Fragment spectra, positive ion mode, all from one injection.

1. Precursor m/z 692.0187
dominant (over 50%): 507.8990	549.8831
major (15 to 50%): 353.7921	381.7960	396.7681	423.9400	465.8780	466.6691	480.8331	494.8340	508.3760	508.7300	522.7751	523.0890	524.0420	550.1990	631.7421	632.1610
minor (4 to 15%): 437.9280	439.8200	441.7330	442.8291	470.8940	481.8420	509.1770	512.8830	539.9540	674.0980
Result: Reads as inorganic or metal-containing ion. (p = 0.65). Retention 2414 s.

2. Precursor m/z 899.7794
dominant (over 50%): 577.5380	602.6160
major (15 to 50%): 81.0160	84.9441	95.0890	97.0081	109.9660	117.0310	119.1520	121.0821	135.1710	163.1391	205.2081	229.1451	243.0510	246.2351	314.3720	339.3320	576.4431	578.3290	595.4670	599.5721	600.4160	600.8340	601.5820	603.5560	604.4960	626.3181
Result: Ion formula probably C56H103N2O6+. This ion alone may not settle the call. Retention 2414 s.

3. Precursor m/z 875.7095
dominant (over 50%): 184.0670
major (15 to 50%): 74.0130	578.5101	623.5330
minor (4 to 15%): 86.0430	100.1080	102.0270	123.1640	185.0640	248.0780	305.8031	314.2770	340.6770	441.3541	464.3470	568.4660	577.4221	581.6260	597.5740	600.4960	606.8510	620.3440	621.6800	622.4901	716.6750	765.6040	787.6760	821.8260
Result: Ion formula probably C55H96NaO6+. This scan alone may not settle the call. Much of the strong signal is not assigned to this ion. Retention 2414 s.

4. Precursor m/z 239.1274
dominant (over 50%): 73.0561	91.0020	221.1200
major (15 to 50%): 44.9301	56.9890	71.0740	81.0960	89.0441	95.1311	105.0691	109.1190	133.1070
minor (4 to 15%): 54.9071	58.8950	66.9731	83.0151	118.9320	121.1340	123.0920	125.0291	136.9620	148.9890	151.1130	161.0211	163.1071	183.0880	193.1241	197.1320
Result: Formula: undetermined. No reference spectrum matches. Retention 2415 s.

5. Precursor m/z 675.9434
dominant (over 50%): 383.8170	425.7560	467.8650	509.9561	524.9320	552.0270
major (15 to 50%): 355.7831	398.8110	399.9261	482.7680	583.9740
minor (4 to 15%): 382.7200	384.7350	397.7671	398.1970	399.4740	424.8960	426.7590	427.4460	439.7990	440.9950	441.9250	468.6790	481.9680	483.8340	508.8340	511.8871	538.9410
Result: Reads as inorganic or metal-containing ion. (p = 0.65). Retention 2415 s.

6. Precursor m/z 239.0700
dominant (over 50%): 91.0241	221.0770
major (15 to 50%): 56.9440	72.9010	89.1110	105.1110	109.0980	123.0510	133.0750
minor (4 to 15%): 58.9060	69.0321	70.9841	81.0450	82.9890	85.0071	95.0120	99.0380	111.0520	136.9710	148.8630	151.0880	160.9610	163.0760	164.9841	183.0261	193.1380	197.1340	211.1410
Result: Formula: undetermined. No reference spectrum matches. Retention 2417 s.

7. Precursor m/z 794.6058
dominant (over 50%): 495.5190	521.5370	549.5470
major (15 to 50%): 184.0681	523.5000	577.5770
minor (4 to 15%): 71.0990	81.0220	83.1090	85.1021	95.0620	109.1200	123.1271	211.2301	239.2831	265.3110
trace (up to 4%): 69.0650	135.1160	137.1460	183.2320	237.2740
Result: Probably PC O-38:5, C46H84NO7P, as [M+H]+. Retention 2417 s.

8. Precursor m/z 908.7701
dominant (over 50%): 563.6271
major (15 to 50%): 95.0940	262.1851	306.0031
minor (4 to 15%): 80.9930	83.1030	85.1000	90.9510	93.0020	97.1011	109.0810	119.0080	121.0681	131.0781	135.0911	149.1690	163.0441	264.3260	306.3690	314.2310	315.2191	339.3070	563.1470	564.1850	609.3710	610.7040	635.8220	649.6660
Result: Ion formula C58H102NO6+; adduct and structure open. Much of the strong signal is not assigned to this ion. Retention 2418 s.

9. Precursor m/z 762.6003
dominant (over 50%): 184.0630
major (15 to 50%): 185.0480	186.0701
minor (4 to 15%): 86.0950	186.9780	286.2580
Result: Ion formula probably C42H85NO8P+. Retention 2418 s.

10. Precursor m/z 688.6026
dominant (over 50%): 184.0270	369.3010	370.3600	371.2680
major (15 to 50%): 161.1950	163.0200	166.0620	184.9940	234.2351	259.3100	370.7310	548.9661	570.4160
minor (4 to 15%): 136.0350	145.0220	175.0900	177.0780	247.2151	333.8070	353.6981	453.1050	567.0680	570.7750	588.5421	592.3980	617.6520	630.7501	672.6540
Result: Ion formula probably C47H78NO2+. This scan alone may not settle the call. Much of the strong signal is not assigned to this ion. Retention 2418 s.

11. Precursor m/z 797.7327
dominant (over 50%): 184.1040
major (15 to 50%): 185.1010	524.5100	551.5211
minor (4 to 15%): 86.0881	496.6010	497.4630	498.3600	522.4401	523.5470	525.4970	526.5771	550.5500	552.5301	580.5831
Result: Ion formula probably C48H97N2O6+. This ion alone may not settle the call. Much of the strong signal is not assigned to this ion. Retention 2418 s.

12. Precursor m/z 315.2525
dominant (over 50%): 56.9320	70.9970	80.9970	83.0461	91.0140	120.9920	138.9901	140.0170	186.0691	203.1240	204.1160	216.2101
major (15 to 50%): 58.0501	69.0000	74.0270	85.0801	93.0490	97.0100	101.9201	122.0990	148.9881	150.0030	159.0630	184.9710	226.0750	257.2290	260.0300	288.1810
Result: Ion formula probably C18H35O4+. This scan alone may not settle the call. Much of the strong signal is not assigned to this ion. Retention 2418 s.

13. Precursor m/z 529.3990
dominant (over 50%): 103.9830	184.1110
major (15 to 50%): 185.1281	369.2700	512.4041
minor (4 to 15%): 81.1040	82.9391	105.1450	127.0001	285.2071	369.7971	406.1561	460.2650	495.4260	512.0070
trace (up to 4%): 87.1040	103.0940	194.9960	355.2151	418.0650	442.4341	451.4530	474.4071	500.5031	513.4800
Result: Ion formula probably C32H53N2O4+. This scan alone may not settle the call. Much of the strong signal is not assigned to this ion. Retention 2418 s.

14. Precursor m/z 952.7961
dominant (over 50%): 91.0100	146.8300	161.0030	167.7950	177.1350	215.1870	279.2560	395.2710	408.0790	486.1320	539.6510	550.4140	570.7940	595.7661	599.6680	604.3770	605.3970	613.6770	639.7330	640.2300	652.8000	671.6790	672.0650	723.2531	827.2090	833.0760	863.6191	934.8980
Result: Ion formula probably C60H106NO7+. This ion alone may not settle the call. Retention 2418 s.

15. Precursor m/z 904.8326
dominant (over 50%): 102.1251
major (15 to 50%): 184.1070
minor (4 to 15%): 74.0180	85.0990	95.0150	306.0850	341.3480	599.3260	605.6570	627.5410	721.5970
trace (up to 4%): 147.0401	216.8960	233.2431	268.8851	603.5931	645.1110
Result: Ion formula probably C57H110NO6+. Much of the strong signal is not assigned to this ion. Retention 2418 s.

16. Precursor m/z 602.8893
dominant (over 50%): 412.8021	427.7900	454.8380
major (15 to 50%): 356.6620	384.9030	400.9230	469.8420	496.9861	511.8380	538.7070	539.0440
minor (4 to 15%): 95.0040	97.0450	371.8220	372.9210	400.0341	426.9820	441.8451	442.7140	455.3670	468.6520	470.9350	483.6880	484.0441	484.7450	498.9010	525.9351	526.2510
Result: Reads as inorganic or metal-containing ion. (p = 0.65). Retention 2418 s.

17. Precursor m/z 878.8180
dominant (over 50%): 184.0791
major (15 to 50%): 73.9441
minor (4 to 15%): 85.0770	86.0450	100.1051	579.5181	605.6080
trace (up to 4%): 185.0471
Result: Ion formula probably C55H108NO6+. Much of the strong signal is not assigned to this ion. Retention 2419 s.

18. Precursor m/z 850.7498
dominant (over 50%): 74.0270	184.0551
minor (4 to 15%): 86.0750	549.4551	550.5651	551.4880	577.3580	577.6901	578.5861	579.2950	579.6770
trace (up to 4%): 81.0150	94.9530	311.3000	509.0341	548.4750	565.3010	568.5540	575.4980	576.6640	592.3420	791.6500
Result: Ion formula probably C52H100NO7+. This ion alone may not settle the call. Much of the strong signal is not assigned to this ion. Retention 2419 s.

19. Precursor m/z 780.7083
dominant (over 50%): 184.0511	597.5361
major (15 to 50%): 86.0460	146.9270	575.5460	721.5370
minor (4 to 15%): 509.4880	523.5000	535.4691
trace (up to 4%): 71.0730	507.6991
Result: Ion formula probably C48H94NO6+. Retention 2419 s.

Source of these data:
Source: Homo sapiens
Instrument: Orbitrap Eclipse
Preparation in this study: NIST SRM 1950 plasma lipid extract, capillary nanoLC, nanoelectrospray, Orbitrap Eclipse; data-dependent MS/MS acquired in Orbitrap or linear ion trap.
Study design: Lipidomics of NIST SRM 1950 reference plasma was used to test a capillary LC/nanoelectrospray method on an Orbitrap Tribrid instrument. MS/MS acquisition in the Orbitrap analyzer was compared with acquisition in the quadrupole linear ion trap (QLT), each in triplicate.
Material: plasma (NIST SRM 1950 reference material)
Method: MS/MS in quadrupole linear ion trap
Title: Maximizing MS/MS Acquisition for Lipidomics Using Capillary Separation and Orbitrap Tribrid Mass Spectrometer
Keywords: lipidomics, nanoLC, tribrid instrument
